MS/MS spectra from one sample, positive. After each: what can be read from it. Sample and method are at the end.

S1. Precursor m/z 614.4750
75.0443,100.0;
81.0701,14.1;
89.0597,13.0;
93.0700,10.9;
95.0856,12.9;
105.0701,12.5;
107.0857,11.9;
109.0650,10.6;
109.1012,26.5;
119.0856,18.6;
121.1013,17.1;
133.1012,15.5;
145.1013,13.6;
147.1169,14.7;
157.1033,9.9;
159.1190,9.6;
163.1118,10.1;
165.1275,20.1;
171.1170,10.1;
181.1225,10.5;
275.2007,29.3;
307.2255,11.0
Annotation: Small ions: 171.1170 C13H15+, 165.1275 C11H17O+, 147.1169 C11H15+, 145.1013 C11H13+, 133.1012 C10H13+, 121.1013 C9H13+, 119.0856 C9H11+, 109.1012 C8H13+, 109.0650 C7H9O+, 107.0857 C8H11+, 105.0701 C8H9+, 95.0856 C7H11+, 93.0700 C7H9+, 89.0597 C4H9O2+, 81.0701 C6H9+, 75.0443 C3H7O2+. Formula candidates: C33H64N3O7+ 0.17; C38H64NO5+ 0.16. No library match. Observed at 352 s.

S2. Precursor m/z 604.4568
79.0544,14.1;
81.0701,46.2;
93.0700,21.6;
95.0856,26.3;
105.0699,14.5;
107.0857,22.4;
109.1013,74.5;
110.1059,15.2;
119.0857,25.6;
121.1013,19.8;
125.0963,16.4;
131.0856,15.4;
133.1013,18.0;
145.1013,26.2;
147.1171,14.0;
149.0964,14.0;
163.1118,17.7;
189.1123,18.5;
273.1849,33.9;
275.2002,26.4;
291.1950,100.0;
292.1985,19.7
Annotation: Formula candidates: C36H62NO6+ 0.79. Top candidate: [M+NH4]+ of C36H58O6. Under C36H62NO6+: assigned ions: 291.1950 C18H27O3+, 275.2002 C18H27O2+, 273.1849 C18H25O2+, 189.1123 C9H17O4+, 163.1118 C11H15O+, 149.0964 C10H13O+, 147.1171 C11H15+, 145.1013 C11H13+, 133.1013 C10H13+, 131.0856 C10H11+, 125.0963 C8H13O+, 121.1013 C9H13+, 119.0857 C9H11+, 109.1013 C8H13+, 107.0857 C8H11+, 105.0699 C8H9+, 95.0856 C7H11+, 93.0700 C7H9+, 81.0701 C6H9+, 79.0544 C6H7+. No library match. Observed at 349 s.

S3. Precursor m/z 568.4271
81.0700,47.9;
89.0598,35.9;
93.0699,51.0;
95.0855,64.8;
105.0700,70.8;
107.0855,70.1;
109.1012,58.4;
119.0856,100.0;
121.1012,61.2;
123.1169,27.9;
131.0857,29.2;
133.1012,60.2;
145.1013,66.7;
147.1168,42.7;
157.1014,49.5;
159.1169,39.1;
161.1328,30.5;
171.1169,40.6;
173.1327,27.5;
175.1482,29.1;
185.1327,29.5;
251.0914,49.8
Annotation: Small ions: 173.1327 C13H17+, 171.1169 C13H15+, 161.1328 C12H17+, 159.1169 C12H15+, 157.1014 C12H13+, 147.1168 C11H15+, 145.1013 C11H13+, 133.1012 C10H13+, 131.0857 C10H11+, 123.1169 C9H15+, 121.1012 C9H13+, 119.0856 C9H11+, 109.1012 C8H13+, 107.0855 C8H11+, 105.0700 C8H9+, 95.0855 C7H11+, 93.0699 C7H9+, 89.0598 C4H9O2+, 81.0700 C6H9+. Possible markers: 89.0598 (polyethylene glycol unit). Formula: undetermined. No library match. Observed at 349 s.

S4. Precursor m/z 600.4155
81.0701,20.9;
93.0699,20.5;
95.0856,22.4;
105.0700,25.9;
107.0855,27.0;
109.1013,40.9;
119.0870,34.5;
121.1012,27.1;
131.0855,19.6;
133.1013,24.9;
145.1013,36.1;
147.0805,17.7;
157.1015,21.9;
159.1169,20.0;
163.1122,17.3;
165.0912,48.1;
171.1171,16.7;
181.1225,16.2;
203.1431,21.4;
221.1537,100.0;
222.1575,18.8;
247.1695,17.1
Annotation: Tentative composition C40H55O4+. The selected precursor is its M+1 isotope peak. Observed at 354 s.

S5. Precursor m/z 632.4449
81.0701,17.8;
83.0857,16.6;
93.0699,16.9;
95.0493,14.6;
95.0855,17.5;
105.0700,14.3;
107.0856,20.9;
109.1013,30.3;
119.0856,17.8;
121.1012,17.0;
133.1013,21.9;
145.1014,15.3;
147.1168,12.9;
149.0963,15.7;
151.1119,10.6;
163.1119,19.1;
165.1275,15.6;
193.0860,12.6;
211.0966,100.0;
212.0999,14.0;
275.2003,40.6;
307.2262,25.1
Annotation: Small ions: 163.1119 C11H15O+, 151.1119 C10H15O+, 149.0963 C10H13O+, 147.1168 C11H15+, 145.1014 C11H13+, 133.1013 C10H13+, 121.1012 C9H13+, 119.0856 C9H11+, 109.1013 C8H13+, 107.0856 C8H11+, 105.0700 C8H9+, 95.0855 C7H11+, 95.0493 C6H7O+, 93.0699 C7H9+, 83.0857 C6H11+, 81.0701 C6H9+. Formula: undetermined. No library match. Observed at 350 s.

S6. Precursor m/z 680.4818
327.0777,14.6 = C18H16O4P+;
383.1407,33.5 = C22H24O4P+;
384.1445,8.2;
439.2033,58.4 = C26H32O4P+;
440.2069,19.0;
495.2660,100.0 = C30H40O4P+;
496.2693,36.9;
497.2722,4.9;
551.3285,50.2 = C34H48O4P+;
552.3317,22.0;
607.3914,47.6 = C38H56O4P+;
608.3947,25.4;
609.3989,4.6;
663.4540,29.6 = C42H64O4P+;
664.4576,17.0
Annotation: [M+NH4]+ of C42H63O4P, probably Tris(2,4-di-tert-butylphenyl)phosphate, CC(C)(C)c1ccc(OP(=O)(Oc2ccc(C(C)(C)C)cc2C(C)(C)C)Oc2ccc(C(C)(C)C)cc2C(C)(C)C)c(C(C)(C)C)c1. Observed at 348 s.
Ranked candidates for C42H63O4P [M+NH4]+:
  0.85 Tris(2,4-di-tert-butylphenyl)phosphate, CC(C)(C)c1ccc(OP(=O)(Oc2ccc(C(C)(C)C)cc2C(C)(C)C)Oc2ccc(C(C)(C)C)cc2C(C)(C)C)c(C(C)(C)C)c1
  0.15 something else

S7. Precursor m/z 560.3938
135.0806,11.1 = C9H11O+;
153.0912,24.4 = C9H13O2+;
154.0964,5.0;
163.1137,5.8;
181.0862,15.4 = C10H13O3+;
190.1258,6.9;
199.0966,61.6 = C10H15O4+;
200.1028,6.4;
208.1368,5.1;
213.0795,5.4;
236.1319,10.2;
241.1109,4.6;
254.1390,15.5 = C13H20NO4+;
305.1720,9.6 = C16H26NaO4+;
311.2258,7.7;
388.2463,20.2 = C21H35NNaO4+;
389.2566,7.0;
448.2682,8.8 = C23H39NNaO6+;
500.3720,21.9 = C29H51NNaO4+;
501.3834,6.8 = C31H51NO4+•;
560.3927,100.0 = precursor
Annotation: Likely formula C31H55NO6 ([M+Na]+, ion C31H55NNaO6+). A better scan would help confirm this. Observed at 355 s.

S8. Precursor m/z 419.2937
81.0700,22.8 = C6H9+;
93.0699,22.9 = C7H9+;
95.0856,21.7 = C7H11+;
105.0700,30.7 = C8H9+;
107.0856,25.4 = C8H11+;
109.0649,100.0 = C7H9O+;
119.0855,30.9 = C9H11+;
121.1012,19.5 = C9H13+;
123.1169,26.5 = C9H15+;
133.1012,21.0 = C10H13+;
135.0805,51.1 = C9H11O+;
143.0857,31.8 = C11H11+;
145.1013,60.7 = C11H13+;
157.1013,35.4 = C12H13+;
159.1170,21.8 = C12H15+;
161.0962,20.5 = C11H13O+;
171.1169,22.6 = C13H15+;
173.0963,34.7 = C12H13O+;
183.1170,22.3 = C14H15+;
188.1194,21.6 = C13H16O+•;
197.1326,20.1 = C15H17+;
280.1817,18.9 = C20H24O+•
Annotation: Tentative composition C29H39O2+. Observed at 347 s.

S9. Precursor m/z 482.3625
89.0597,18.4;
97.0648,6.6 = C6H9O+;
98.0975,4.2;
124.0757,10.6 = C7H10NO+;
133.0860,5.1;
136.0758,100.0 = C8H10NO+;
137.0792,8.1;
175.1017,4.3;
176.1438,5.1 = C12H18N+;
204.1384,96.9 = C13H18NO+;
205.1418,17.7;
222.1491,58.4 = C13H20NO2+;
223.1525,7.9;
482.3630,12.0 = precursor
Annotation: Tentative composition C31H48NO3+. This ion alone may not settle the call. Observed at 349 s.

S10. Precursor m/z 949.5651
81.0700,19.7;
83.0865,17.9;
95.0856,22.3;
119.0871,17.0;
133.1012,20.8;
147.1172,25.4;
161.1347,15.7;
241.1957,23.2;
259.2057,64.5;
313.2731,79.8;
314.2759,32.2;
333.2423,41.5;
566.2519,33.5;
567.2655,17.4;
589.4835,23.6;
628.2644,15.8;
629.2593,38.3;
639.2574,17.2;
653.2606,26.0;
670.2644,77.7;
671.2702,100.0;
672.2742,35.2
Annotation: Small ions: 147.1172 C11H15+, 133.1012 C10H13+, 95.0856 C7H11+, 81.0700 C6H9+. Formula: undetermined. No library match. Observed at 351 s.

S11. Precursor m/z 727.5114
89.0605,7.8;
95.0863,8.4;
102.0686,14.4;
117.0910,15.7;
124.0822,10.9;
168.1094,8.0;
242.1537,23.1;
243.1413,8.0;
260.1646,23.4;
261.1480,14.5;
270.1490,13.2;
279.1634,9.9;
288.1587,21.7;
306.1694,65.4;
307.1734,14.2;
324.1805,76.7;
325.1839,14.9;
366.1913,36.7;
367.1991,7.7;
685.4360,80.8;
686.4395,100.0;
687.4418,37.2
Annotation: Tentative composition C40H73NO8P+. The selected precursor is its M+1 isotope peak. Observed at 353 s.

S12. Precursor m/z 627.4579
137.0598,6.1 = C8H9O2+;
154.0863,5.7 = C8H12NO2+;
183.0653,7.5 = C9H11O4+;
216.1385,15.2 = C14H18NO+;
234.1491,12.5 = C14H20NO2+;
244.1332,25.5 = C15H18NO2+;
262.1436,20.9 = C15H20NO3+;
266.1384,77.1 = C14H20NO4+;
267.1419,12.3;
272.1325,7.4 = C9H22NO8+;
280.1541,11.3 = C15H22NO4+;
284.1488,30.2 = C14H22NO5+;
290.1384,17.3 = C16H20NO4+;
308.1486,100.0 = C16H22NO5+;
309.1520,22.1;
326.1605,8.6 = C16H24NO6+;
364.2121,17.6;
396.2749,24.9 = C22H38NO5+;
447.3479,5.9 = C28H47O4+;
456.2957,8.7 = C24H42NO7+;
568.4202,19.0 = C32H58NO7+;
569.4239,5.7
Annotation: Tentative composition C34H63N2O8+. Observed at 350 s.

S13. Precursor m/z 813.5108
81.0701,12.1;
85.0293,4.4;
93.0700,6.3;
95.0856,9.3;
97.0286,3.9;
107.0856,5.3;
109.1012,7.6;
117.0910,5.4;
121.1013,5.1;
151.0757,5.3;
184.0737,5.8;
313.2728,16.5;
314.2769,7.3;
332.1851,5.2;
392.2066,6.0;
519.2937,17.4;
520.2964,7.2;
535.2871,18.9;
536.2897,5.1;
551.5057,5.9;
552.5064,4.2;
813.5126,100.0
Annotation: Small ions: 121.1013 C9H13+, 109.1012 C8H13+, 107.0856 C8H11+, 97.0286 C5H5O2+, 95.0856 C7H11+, 93.0700 C7H9+, 85.0293 C4H5O2+, 81.0701 C6H9+. Formula: undetermined. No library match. Observed at 353 s.

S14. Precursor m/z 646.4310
75.0444,28.7 = C3H7O2+;
81.0702,27.7 = C6H9+;
83.0865,13.2 = C6H11+;
89.0607,16.9;
93.0709,13.7 = C7H9+;
95.0856,19.9 = C7H11+;
105.0710,14.2;
107.0856,21.6 = C8H11+;
109.1013,46.1 = C8H13+;
119.0872,14.8;
121.1027,15.2;
133.1015,19.7 = C10H13+;
135.1186,14.9;
145.1031,12.8;
163.1141,12.8;
165.1299,19.6;
216.1425,12.8;
275.2003,44.3 = C18H27O2+;
280.1582,16.2;
307.2281,20.1 = C19H31O3+;
586.4184,15.8 = C34H59NaO6+•;
646.4284,100.0 = precursor
Annotation: Tentative composition C35H61NNaO8+. A better scan would help confirm this. Observed at 354 s.

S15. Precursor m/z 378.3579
85.1013,100.0 = C6H13+;
86.1046,7.9;
89.0599,16.5;
97.1024,6.2;
99.1170,11.6 = C7H15+;
111.1181,4.1;
113.1327,8.8 = C8H17+;
117.0911,20.1 = C6H13O2+;
133.0873,6.6;
151.0966,10.4 = C6H15O4+;
169.1975,6.1;
227.2372,14.3;
285.2792,13.4 = C18H37O2+;
361.3320,7.2 = C21H45O4+
Annotation: Tentatively 1-[1-(1-dodecoxypropan-2-yloxy)propan-2-yloxy]propan-2-ol, CCCCCCCCCCCCOCC(C)OCC(C)OCC(C)O or a related isomer (C21H44O4, [M+NH4]+). Observed at 352 s.
Ranked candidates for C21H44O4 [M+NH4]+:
  0.56 1-[1-(1-dodecoxypropan-2-yloxy)propan-2-yloxy]propan-2-ol, CCCCCCCCCCCCOCC(C)OCC(C)OCC(C)O
  0.05 2-[2-(2-pentadecoxyethoxy)ethoxy]ethanol, CCCCCCCCCCCCCCCOCCOCCOCCO
  0.03 2-[2-(2-dodecoxypropoxy)propoxy]propan-1-ol, CCCCCCCCCCCCOC(C)COC(C)COC(C)CO
  0.36 something else

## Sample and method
Organism: Zea mays with Bacillus subtilis
Instrument: Q-Exactive
Preparation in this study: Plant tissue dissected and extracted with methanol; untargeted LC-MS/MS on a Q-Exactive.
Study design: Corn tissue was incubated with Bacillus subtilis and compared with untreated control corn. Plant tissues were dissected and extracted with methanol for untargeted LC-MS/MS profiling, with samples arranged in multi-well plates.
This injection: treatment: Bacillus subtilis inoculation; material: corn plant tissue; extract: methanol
Project: Corn-Bacillus Interaction V
Repository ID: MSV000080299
